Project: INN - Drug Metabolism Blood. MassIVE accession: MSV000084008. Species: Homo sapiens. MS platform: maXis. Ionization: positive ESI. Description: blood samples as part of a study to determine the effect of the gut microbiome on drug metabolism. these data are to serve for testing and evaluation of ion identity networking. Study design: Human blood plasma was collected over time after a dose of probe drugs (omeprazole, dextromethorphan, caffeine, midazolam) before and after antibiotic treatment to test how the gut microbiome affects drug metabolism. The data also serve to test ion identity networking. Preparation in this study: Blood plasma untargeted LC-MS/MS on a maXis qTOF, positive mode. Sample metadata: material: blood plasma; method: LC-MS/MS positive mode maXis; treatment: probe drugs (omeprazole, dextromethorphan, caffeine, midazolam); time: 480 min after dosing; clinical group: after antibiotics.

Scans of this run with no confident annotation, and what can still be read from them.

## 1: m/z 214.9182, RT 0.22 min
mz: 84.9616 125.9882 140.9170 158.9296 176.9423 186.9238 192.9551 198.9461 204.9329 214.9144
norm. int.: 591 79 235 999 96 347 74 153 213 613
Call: Likely inorganic or metal-containing ion.

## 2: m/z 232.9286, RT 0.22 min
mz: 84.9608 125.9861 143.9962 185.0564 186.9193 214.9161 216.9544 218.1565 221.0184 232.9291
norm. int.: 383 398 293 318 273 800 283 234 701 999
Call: Likely inorganic or metal-containing ion. This scan alone may not settle the call.

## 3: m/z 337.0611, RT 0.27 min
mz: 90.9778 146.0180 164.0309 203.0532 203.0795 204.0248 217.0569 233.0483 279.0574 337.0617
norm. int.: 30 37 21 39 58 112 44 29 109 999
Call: Ranked ion formulas (unconfirmed): C13H13N4O5S+ (95% of fragment height). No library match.

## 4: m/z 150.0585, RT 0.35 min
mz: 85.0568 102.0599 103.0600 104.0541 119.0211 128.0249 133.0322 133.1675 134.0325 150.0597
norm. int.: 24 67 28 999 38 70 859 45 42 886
label: - - - [C4H10NS+] - - [C5H9O2S+] - - [C5H12NO2S+ precursor]
Call: [M+H]+ of C5H11NO2S, probably Methionine, CSCCC(N)C(=O)O. Class: Carboxylic acids and derivatives.
Candidates for C5H11NO2S [M+H]+, with the chance of each: Methionine, CSCCC(N)C(=O)O (89%); none of these (11%)

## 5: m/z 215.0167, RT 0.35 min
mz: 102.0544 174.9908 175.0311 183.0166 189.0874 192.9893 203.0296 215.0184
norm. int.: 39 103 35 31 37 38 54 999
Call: Ion formula probably C6H8NaO7+. This scan alone may not settle the call.

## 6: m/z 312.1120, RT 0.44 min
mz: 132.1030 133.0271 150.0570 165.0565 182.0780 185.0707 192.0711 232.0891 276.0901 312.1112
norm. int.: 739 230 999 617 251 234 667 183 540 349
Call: Neutral losses: 2 H2O to 276.0901, C6H10O5 to 150.0570. Ranked ion formulas (unconfirmed): C11H22NO7S+ (77% of fragment height). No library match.

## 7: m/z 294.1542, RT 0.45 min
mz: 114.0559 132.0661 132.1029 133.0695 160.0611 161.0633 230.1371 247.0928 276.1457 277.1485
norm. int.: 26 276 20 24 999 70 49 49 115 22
label: - [C5H10NO3+] - - [C6H10NO4+] - [C11H20NO4+] - [C12H22NO6+] -
Call: Likely formula C12H23NO7 ([M+H]+, ion C12H24NO7+). Class: Carboxylic acids and derivatives.

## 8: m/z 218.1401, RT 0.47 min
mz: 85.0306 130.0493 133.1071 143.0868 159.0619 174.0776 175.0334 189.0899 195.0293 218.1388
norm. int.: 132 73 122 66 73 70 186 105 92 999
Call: The ion is C10H20NO4+. This scan alone may not settle the call.

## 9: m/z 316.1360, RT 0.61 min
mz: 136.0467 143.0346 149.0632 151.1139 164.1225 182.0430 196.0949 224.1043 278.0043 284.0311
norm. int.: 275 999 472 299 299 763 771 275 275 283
label: - [C6H7O4+] - [C10H15O+] - [C6H9NNaO4+] [C8H15NNaO3+] - - -
Call: Ion formula probably C12H23NNaO7+. This scan alone may not settle the call.

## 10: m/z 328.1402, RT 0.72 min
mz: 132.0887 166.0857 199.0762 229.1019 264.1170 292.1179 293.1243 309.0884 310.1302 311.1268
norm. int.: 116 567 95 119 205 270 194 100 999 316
label: - [C9H12NO2+] [C13H11O2+] - - [C15H18NO5+] - - [C15H20NO6+] -
Call: Ion formula probably C15H22NO7+.

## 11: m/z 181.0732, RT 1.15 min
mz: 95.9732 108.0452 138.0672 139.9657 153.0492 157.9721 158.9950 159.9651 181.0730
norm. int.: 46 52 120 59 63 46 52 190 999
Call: The ion is C7H9N4O2+. This scan alone may not settle the call.

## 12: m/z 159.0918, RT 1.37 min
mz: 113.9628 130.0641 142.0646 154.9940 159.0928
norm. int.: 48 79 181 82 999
label: - [C9H8N+] [C10H8N+] - [C10H11N2+ precursor]
Call: Likely formula C10H10N2 ([M+H]+, ion C10H11N2+).
Candidates for C10H10N2 [M+H]+, with the chance of each: 3H-3-benzazepin-5-amine, NC1=CNC=Cc2ccccc21 (27%); 1-(1H-indol-6-yl)ethenamine, C=C(N)c1ccc2cc[nH]c2c1 (7%); 4H-naphthalene-1,3-diimine, N=C1CC(=N)c2ccccc2C1 (6%); none of these (60%)

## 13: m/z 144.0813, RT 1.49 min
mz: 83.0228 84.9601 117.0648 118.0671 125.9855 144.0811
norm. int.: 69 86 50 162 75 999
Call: The ion is C10H10N+. This scan alone may not settle the call.

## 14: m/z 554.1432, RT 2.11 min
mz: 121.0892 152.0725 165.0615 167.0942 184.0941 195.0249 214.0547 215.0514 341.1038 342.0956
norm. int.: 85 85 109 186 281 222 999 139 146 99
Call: Ranked ion formulas (unconfirmed): C23H28N3O11S+ (89% of fragment height). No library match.

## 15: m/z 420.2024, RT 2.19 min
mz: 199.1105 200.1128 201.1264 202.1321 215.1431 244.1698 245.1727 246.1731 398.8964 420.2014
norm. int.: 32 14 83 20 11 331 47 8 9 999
label: [C14H15O+] - [C14H17O+] - - [C16H22NO+] - - - [C22H30NO7+ precursor]
Call: Tentatively O=C(O)C1OC(Oc2ccc3c(c2)C24CCCCC2C(C3)NCC4)C(O)C(O)C1O or a related isomer (C22H29NO7, [M+H]+). Class: Morphinans.
Candidates for C22H29NO7 [M+H]+, with the chance of each: O=C(O)C1OC(Oc2ccc3c(c2)C24CCCCC2C(C3)NCC4)C(O)C(O)C1O (66%); O=C(O)C1OC(Oc2ccc3c(c2)C24CCNC(CC2)CC4CC3)C(O)C(O)C1O (4%); none of these (30%)

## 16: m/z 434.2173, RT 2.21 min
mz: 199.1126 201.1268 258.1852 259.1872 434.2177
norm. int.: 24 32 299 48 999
label: [C14H15O+] [C14H17O+] [C17H24NO+] - [C23H32NO7+ precursor]
Call: Tentatively dextrorphan O-glucuronide, CN1CCC23CCCCC2C1Cc1ccc(OC2OC(C(=O)O)C(O)C(O)C2O)cc13 or a related isomer (C23H31NO7, [M+H]+). Class: Morphinans.
Candidates for C23H31NO7 [M+H]+, with the chance of each: dextrorphan O-glucuronide, CN1CCC23CCCCC2C1Cc1ccc(OC2OC(C(=O)O)C(O)C(O)C2O)cc13 (68%); C[N+]1(C2OC(C(=O)[O-])C(O)C(O)C2O)CCC23CCCCC2C1Cc1ccc(O)cc13 (in silico) (3%); none of these (29%)

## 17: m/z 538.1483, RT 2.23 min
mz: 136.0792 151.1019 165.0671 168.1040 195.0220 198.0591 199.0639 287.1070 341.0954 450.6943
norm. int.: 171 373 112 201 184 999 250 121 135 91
label: [C5H14NOS+] - [C8H9N2O2+] [C9H14NO2+] - - - - - -
Call: Ion formula probably C23H28N3O10S+.

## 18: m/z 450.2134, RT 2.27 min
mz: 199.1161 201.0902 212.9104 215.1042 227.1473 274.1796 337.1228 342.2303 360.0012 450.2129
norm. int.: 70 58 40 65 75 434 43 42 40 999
label: - [C13H13O2+] - - - [C17H24NO2+] - - - [C23H32NO8+ precursor]
Call: Ion formula probably C23H32NO8+. This scan alone may not settle the call.
Candidates for C23H31NO8 [M+H]+, with the chance of each: CN1CCC23CCCCC2C1C(O)c1ccc(OC2OC(C(=O)O)C(O)C(O)C2O)cc13 (8%); COc1cc(C=C2CCCCC2N2CCC2)ccc1OC1OC(C(=O)O)C(O)C(O)C1O (3%); none of these (89%)

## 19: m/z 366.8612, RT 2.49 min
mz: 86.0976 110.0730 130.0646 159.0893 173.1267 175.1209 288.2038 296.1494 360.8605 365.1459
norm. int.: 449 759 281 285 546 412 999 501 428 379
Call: Low-mass fragments fit 86.0976 C5H12N+. No formula scored well. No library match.

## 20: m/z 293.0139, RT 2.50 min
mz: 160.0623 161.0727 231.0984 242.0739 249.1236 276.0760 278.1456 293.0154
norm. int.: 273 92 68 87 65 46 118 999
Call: The ion is C9H10N4NaO2S2+. This ion alone may not settle the call.

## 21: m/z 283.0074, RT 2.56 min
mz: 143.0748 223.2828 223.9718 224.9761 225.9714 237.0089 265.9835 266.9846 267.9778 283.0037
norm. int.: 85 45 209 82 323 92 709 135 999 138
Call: Likely formula C11H11BrN2O2 ([M+H]+, ion C11H12BrN2O2+).

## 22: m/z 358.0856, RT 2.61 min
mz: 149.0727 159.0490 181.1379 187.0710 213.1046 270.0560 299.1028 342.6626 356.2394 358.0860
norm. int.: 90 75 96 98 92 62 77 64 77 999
label: [C8H9N2O+] [C7H11O2S+] - [C7H11N2O4+] [C13H13N2O+] - [C16H15N2O4+] - - [C17H16N3O4S+ precursor]
Call: Ion formula probably C17H16N3O4S+. This scan alone may not settle the call.
Candidates for C17H17N3O5S [M+H-H2O]+, with the chance of each: COc1ccc2nc(S(=O)Cc3ncc(C(=O)O)c(OC)c3C)[nH]c2c1 (30%); none of these (70%)

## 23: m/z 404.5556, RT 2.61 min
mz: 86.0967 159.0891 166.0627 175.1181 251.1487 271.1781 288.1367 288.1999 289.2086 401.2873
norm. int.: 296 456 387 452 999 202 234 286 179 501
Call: Low-mass fragments fit 86.0967 C5H12N+. No formula scored well. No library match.

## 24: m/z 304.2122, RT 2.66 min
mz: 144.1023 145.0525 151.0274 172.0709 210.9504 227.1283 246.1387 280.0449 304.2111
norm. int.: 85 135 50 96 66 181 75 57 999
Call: The ion is C15H30NO5+. This scan alone may not settle the call.

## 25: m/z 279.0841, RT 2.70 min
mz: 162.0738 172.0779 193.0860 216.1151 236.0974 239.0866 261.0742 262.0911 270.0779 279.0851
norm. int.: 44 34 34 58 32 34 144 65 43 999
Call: Ion formula probably C12H16NaO6+. This scan alone may not settle the call.

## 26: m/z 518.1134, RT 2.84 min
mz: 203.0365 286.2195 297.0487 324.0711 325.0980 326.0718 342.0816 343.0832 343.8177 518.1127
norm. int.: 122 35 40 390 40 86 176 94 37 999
label: - - - - - - [C18H14ClFN3O+] - - [C24H22ClFN3O7+ precursor]
Call: Tentatively 1-hydroxymidazolam beta-glucuronide, O=C(O)C1OC(OCc2ncc3n2-c2ccc(Cl)cc2C(c2ccccc2F)=NC3)C(O)C(O)C1O or a related isomer (C24H21ClFN3O7, [M+H]+). Class: Benzodiazepines.
Candidates for C24H21ClFN3O7 [M+H]+, with the chance of each: 1-hydroxymidazolam beta-glucuronide, O=C(O)C1OC(OCc2ncc3n2-c2ccc(Cl)cc2C(c2ccccc2F)=NC3)C(O)C(O)C1O (60%); 4-hydroxymidazolam beta-glucuronide, Cc1ncc2n1-c1ccc(Cl)cc1C(c1ccccc1F)=NC2OC1OC(C(=O)O)C(O)C(O)C1O (5%); none of these (35%)

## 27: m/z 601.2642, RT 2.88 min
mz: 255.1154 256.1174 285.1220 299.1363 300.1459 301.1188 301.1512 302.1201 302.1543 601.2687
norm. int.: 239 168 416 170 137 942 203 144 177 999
label: - - - - [C14H22NO6+] [C16H17N2O4+] [C12H21N4O5+] - - -
Call: Ion formula probably C33H37N4O7+. This scan alone may not settle the call.

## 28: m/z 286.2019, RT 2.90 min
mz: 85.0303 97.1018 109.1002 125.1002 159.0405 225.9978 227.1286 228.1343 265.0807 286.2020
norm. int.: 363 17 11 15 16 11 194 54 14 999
label: [C4H5O2+] [C7H13+] - - - - [C12H19O4+] - - [C15H28NO4+ precursor]
Call: The ion is C15H28NO4+. Class: Fatty Acyls. This scan alone may not settle the call.

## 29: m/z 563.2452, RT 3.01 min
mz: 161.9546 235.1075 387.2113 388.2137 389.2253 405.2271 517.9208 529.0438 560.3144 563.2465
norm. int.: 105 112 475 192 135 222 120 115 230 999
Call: Ion formula probably C27H40NaO11+. This scan alone may not settle the call.

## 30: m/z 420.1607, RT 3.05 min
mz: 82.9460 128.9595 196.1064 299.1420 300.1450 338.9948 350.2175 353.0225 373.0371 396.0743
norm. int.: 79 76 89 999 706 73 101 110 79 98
label: - - - - [C18H22NOS+] - - - - -
Call: Likely formula C20H25N3O5S ([M+H]+, ion C20H26N3O5S+). This scan alone may not settle the call.

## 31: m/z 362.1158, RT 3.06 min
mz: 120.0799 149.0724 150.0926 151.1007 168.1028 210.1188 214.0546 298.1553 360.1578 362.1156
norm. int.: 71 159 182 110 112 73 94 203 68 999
label: [C8H10N+] [C8H9N2O+] [C9H12NO+] - [C9H14NO2+] - [C9H12NO3S+] [C17H20N3O2+] - [C17H20N3O4S+ precursor]
Call: [M+H]+ of C17H19N3O4S; best candidate, uncertain: Omeprazole sulfone, COc1ccc2nc(S(=O)(=O)Cc3ncc(C)c(OC)c3C)[nH]c2c1. Class: Benzimidazoles.
Candidates for C17H19N3O4S [M+H]+, with the chance of each: Omeprazole sulfone, COc1ccc2nc(S(=O)(=O)Cc3ncc(C)c(OC)c3C)[nH]c2c1 (56%); COc1c(C)cnc(CS(=O)(=O)c2nc3ccccc3n2OC)c1C (7%); none of these (37%)

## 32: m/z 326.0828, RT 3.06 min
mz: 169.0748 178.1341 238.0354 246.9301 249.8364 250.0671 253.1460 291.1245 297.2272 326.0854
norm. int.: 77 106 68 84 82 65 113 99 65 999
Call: The ion is C18H14ClFN3+. This scan alone may not settle the call.

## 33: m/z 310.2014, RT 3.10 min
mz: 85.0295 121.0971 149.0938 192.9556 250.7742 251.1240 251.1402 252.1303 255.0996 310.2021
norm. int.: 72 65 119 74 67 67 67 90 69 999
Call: The ion is C17H28NO4+. This scan alone may not settle the call.

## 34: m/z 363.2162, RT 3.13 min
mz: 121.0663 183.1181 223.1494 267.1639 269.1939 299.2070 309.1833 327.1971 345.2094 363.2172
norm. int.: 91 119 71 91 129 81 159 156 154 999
label: [C8H9O+] [C14H15+] - - [C19H25O+] - [C21H25O2+] [C21H27O3+] [C21H29O4+] [C21H31O5+ precursor]
Call: Likely formula C21H30O5 ([M+H]+, ion C21H31O5+).
Candidates for C21H30O5 [M+H]+, with the chance of each: 18-hydroxycorticosterone, CC12CCC(=O)C=C1CCC1C2C(O)CC2(CO)C(C(=O)CO)CCC12 (10%); Hydrocortisone, CC12CCC(=O)C=C1CCC1C2C(O)CC2(C)C1CCC2(O)C(=O)CO (9%); 1alpha-Hydroxycorticosterone, CC12CC(O)C3C(CCC4=CC(=O)CC(O)C43C)C1CCC2C(=O)CO (7%); none of these (74%)
